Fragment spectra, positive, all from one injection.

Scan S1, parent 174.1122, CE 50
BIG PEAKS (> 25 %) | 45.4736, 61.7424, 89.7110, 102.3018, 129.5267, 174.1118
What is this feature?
Ion formula C8H16NO3+; adduct and structure open. A better scan would help confirm this. Some main peaks are unassigned, so the spectrum may be mixed. Eluted at 405 s.

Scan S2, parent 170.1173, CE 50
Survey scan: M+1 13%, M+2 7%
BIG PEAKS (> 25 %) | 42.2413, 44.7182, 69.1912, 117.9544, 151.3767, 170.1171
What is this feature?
Tentative composition C9H16NO2+. A better scan would help confirm this. Some main peaks are unassigned, so the spectrum may be mixed. Eluted at 403 s.

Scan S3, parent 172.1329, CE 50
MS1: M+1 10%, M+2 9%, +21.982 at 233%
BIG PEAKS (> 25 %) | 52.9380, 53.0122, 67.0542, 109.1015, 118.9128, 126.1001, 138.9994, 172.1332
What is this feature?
Ion formula C9H18NO2+; adduct and structure open. A better scan would help confirm this. Eluted at 405 s.

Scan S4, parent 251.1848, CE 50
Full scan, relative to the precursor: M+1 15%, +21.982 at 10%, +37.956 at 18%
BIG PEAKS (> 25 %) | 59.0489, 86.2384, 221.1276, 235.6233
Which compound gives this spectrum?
Ion formula C12H27O5+; adduct and structure open. A better scan would help confirm this. Some main peaks are unassigned, so the spectrum may be mixed. Eluted at 402 s.

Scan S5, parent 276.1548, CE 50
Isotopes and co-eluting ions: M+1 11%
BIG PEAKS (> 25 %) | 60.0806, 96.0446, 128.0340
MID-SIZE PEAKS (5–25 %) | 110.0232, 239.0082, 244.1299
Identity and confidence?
Tentative composition C11H22N3O5+. A better scan would help confirm this. (p = 0.81). Eluted at 407 s.
Peak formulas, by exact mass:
m/z 244.1299 C10H18N3O4+ (loss of CH4O)
m/z 128.0340 C5H6NO3+ (loss of C6H16N2O2)
m/z 110.0232 C5H4NO2+ (loss of C6H18N2O3)
m/z 96.0446 C5H6NO+ (loss of C6H16N2O4)
m/z 60.0806 C3H10N+

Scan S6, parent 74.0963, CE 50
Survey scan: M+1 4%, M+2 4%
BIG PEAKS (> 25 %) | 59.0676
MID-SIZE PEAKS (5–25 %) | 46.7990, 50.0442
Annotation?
Tentative composition C4H12N+. A better scan would help confirm this. Some main peaks are unassigned, so the spectrum may be mixed. Eluted at 403 s.

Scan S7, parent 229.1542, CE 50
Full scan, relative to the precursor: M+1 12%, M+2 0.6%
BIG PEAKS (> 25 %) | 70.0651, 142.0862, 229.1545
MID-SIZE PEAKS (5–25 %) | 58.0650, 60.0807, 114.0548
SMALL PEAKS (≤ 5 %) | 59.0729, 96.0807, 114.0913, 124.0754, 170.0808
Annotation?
[M]+ of C11H21N2O3; best candidate, uncertain: Tmap, CC(C(=O)N1CCCC1C(=O)[O-])[N+](C)(C)C. (p = 0.70). Eluted at 402 s.
Peak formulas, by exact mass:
m/z 229.1545 C11H21N2O3+ (precursor)
m/z 142.0862 C7H12NO2+ (loss of C4H9NO)
m/z 124.0754 C7H10NO+ (loss of C4H11NO2)
m/z 114.0548 C5H8NO2+ (loss of C6H13NO)
m/z 96.0807 C6H10N+ (loss of C5H11NO3)
m/z 70.0651 C4H8N+ (loss of C7H13NO3)
m/z 60.0807 C3H10N+ (loss of C8H11NO3)
m/z 58.0650 C3H8N+ (loss of C8H13NO3)
Chance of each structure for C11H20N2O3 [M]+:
Tmap, CC(C(=O)N1CCCC1C(=O)[O-])[N+](C)(C)C 0.70
other 0.30

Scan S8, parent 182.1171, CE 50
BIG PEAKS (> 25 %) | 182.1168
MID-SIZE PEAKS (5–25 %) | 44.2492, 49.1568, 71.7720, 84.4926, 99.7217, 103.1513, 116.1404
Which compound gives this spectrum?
Tentative composition C10H16NO2+. A better scan would help confirm this. The spectrum may be mixed. Eluted at 406 s.

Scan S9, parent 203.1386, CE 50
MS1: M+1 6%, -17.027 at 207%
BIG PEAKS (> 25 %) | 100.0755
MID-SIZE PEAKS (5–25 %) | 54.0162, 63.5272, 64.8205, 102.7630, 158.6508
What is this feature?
Ion formula C9H19N2O3+; adduct and structure open. A better scan would help confirm this. (p = 0.96). Eluted at 402 s.
Peak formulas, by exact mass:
m/z 100.0755 C5H10NO+ (loss of C4H9NO2)

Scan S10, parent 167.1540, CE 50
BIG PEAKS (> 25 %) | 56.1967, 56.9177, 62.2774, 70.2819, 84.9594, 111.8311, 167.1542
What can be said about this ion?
Tentative composition C10H19N2+. This ion alone may not settle the call. Some main peaks are unassigned, so the spectrum may be mixed. The spectrum may be mixed. Eluted at 404 s.

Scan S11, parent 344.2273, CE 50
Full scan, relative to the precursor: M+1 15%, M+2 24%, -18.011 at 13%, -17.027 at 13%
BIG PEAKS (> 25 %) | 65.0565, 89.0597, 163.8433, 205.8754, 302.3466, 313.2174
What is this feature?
[M+NH4]+ of C14H30O8; best candidate, uncertain: heptaethylene glycol, OCCOCCOCCOCCOCCOCCOCCO. Some main peaks are unassigned, so the spectrum may be mixed. Eluted at 405 s.

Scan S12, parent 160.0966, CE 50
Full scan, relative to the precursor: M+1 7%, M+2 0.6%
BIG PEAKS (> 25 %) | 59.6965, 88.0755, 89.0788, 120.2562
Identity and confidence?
Ion C7H14NO3+, likely [M+H]+ of C7H13NO3; structure open. Some main peaks are unassigned, so the spectrum may be mixed. Eluted at 403 s.

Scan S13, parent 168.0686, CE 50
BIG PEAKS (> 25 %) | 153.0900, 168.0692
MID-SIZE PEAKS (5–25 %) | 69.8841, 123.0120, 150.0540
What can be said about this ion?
Tentative composition C5H14NO3S+. A better scan would help confirm this. The spectrum may be mixed. Eluted at 403 s.

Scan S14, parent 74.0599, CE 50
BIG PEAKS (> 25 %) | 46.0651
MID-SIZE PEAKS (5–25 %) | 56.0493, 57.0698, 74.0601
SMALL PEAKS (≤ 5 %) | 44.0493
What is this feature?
Ion C3H8NO+, likely [M+H]+ of C3H7NO; structure open. (p = 0.98) The spectrum may be mixed. Eluted at 401 s.
Peak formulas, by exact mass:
m/z 74.0601 C3H8NO+ (precursor)
m/z 56.0493 C3H6N+ (loss of H2O)
m/z 46.0651 C2H8N+ (loss of CO)
m/z 44.0493 C2H6N+ (loss of CH2O)
Chance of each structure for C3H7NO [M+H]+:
Dimethylformamide, CN(C)C=O 0.49
N-Methylacetamide, CNC(C)=O 0.11
other 0.40

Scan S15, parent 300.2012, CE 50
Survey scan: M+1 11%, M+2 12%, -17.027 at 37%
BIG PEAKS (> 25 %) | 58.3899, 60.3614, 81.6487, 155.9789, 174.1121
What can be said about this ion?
Ion formula C12H30NO7+; adduct and structure open. A better scan would help confirm this. Some main peaks are unassigned, so the spectrum may be mixed. Eluted at 402 s.

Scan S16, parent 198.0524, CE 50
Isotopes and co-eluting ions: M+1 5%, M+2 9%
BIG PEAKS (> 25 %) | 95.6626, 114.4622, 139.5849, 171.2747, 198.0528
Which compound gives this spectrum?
Ion formula C7H13KNO3+; adduct and structure open. This ion alone may not settle the call. Some main peaks are unassigned, so the spectrum may be mixed. Eluted at 404 s.

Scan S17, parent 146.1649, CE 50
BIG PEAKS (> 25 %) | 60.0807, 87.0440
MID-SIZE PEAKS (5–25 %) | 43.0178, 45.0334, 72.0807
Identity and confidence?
Ion formula C7H20N3+; adduct and structure open. The spectrum may be mixed. Eluted at 403 s.

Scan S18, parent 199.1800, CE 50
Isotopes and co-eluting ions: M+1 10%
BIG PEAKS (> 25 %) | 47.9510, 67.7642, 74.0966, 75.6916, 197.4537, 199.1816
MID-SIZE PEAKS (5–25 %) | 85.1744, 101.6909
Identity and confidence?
Ion formula C11H23N2O+; adduct and structure open. A better scan would help confirm this. Some main peaks are unassigned, so the spectrum may be mixed. Eluted at 406 s.

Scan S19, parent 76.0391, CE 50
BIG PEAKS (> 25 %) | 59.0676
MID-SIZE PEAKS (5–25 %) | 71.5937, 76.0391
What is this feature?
Tentative composition C2H6NO2+. A better scan would help confirm this. The spectrum may be mixed. Eluted at 405 s.

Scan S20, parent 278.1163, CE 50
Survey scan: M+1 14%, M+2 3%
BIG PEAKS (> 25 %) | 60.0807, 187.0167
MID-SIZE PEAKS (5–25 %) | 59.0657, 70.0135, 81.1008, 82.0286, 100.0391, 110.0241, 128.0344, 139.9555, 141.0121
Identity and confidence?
Tentative composition C10H20N3O4S+. A better scan would help confirm this. (p = 0.75). Eluted at 405 s.
Peak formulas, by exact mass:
m/z 141.0121 C5H5N2OS+ (loss of C5H15NO3)
m/z 128.0344 C5H6NO3+ (loss of C5H14N2OS)
m/z 110.0241 C5H4NO2+ (loss of C5H16N2O2S)
m/z 100.0391 C4H6NO2+ (loss of C6H14N2O2S)
m/z 82.0286 C4H4NO+ (loss of C6H16N2O3S)
m/z 60.0807 C3H10N+

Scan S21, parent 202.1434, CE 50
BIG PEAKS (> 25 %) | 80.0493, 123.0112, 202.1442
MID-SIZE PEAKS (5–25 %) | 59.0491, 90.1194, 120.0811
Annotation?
Tentative composition C10H20NO3+. (p = 0.89) The spectrum may be mixed. Eluted at 404 s.
Peak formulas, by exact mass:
m/z 202.1442 C10H20NO3+ (precursor)
m/z 120.0811 C8H10N+ (loss of C2H10O3)
m/z 80.0493 C5H6N+ (loss of C5H14O3)
m/z 59.0491 C3H7O+ (loss of C7H13NO2)

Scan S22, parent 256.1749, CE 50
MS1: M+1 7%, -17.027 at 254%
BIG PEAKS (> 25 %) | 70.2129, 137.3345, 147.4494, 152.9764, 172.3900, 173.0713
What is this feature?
Tentative composition C10H26NO6+. This ion alone may not settle the call. Some main peaks are unassigned, so the spectrum may be mixed. Eluted at 407 s.

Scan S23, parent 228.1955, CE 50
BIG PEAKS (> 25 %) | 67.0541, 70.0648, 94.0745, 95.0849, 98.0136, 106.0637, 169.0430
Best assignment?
Tentative composition C13H26NO2+. The spectrum may be mixed. Eluted at 402 s.

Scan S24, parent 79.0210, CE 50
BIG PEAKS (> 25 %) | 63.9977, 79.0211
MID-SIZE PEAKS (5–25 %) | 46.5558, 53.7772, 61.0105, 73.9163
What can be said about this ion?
[M+H]+ of C2H6OS; a weak lead is Dimethyl sulfoxide, C[S+](C)[O-] or something close to it. (p = 0.53). Eluted at 403 s.
Peak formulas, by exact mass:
m/z 79.0211 C2H7OS+ (precursor)
m/z 61.0105 C2H5S+ (loss of H2O)
Chance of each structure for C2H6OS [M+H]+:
Dimethyl sulfoxide, C[S+](C)[O-] 0.43
2-Mercaptoethanol, OCCS 0.11
1-sulfanylethanol, CC(O)S 0.07
other 0.39

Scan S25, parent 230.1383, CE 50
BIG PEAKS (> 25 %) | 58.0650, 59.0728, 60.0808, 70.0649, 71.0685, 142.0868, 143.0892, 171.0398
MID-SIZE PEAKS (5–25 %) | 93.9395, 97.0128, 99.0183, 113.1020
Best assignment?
Tentative composition C11H20NO4+. (p = 0.80) The spectrum may be mixed. Eluted at 404 s.
Peak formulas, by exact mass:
m/z 142.0868 C7H12NO2+ (loss of C4H8O2)
m/z 70.0649 C4H8N+ (loss of C7H12O4)
m/z 60.0808 C3H10N+ (loss of C8H10O4)
m/z 58.0650 C3H8N+ (loss of C8H12O4)

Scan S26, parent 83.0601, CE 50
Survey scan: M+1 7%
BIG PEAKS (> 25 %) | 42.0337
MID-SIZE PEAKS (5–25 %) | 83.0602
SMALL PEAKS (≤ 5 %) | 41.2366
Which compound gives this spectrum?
Ion formula C4H7N2+; adduct and structure open. A better scan would help confirm this. (p = 0.98). Eluted at 405 s.
Peak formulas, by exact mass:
m/z 83.0602 C4H7N2+ (precursor)
m/z 42.0337 C2H4N+ (loss of C2H3N)

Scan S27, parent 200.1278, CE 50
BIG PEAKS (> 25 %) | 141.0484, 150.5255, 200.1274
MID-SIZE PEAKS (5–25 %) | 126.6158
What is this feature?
Tentative composition C10H18NO3+. A better scan would help confirm this. Some main peaks are unassigned, so the spectrum may be mixed. The spectrum may be mixed. Eluted at 405 s.

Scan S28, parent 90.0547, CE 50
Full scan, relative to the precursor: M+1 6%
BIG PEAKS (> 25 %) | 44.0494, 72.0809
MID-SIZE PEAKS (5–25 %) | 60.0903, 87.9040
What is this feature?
Ion C3H8NO2+, likely [M+H]+ of C3H7NO2; structure open. (p = 0.83). Eluted at 403 s.
Peak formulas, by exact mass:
m/z 44.0494 C2H6N+ (loss of CH2O2)
Chance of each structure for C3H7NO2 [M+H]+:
Sarcosine, CNCC(=O)O 0.34
other 0.66

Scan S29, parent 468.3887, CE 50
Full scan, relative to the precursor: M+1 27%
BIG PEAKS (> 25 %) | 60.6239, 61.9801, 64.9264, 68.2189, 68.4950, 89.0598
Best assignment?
Tentative composition C24H54NO7+. Some main peaks are unassigned, so the spectrum may be mixed. Eluted at 404 s.

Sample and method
Species: Homo sapiens (uninfected)
MS platform: Thermo Orbitrap Exploris 240
This injection: health: uninfected; time: 8 h; material: red blood cells; treatment: vehicle (DMSO); chromatography: HILIC; Atlantis Premier BEH Z-HILIC (100 x 2.1mm, 1.7um)
Project: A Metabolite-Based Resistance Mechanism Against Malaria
